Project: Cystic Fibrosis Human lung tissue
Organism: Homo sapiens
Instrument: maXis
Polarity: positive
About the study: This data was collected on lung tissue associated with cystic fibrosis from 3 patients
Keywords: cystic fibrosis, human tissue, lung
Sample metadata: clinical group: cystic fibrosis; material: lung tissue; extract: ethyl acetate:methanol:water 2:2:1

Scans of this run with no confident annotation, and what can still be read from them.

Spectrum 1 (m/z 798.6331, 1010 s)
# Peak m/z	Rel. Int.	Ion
146.9817	14
184.0724	100
185.0749	7
186.0743	4
195.0018	5
575.5164	5	C34H72O4P+
597.4844	5	C32H70O7P+
605.5516	8	C39H73O4+
606.5557	7	C35H77NO4P+
654.5599	5
727.5658	6	C42H80O7P+ (C4H9N lost)
728.5320	8
759.5630	8
780.5543	16
781.5558	14
782.5607	5
784.5952	9
785.5967	5
796.5156	6
796.5555	11
796.5771	6
798.6313	10	C46H89NO7P+ precursor
Result: C46H89NO7P+; most likely C46H88NO7P as [M+H]+. No structure assigned. Estimated probability 0.76.

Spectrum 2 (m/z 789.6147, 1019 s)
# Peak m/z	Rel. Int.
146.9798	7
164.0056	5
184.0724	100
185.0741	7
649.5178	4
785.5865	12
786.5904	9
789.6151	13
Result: A weak lead: PC 36:1, C44H86NO8P, [M+H]+. What was isolated is the M+1 isotope of that ion. Estimated probability 0.69.

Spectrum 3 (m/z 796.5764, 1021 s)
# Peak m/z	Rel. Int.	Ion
146.9805	33
184.0716	100
185.0744	20
195.0007	7
575.5067	5	C37H67O4+
598.4726	6
605.5479	19	C39H73O4+
606.5447	9	C38H72NO4+
653.5470	8
728.5133	7
747.4951	5
754.5089	6
759.5706	6
780.5494	26	C44H79NO8P+ (CH4 lost)
781.5508	20
784.5797	5
785.5876	7
788.5446	6
792.5772	12
793.5886	19
794.5817	7
796.5845	10
Result: Ion formula probably C45H83NO8P+.
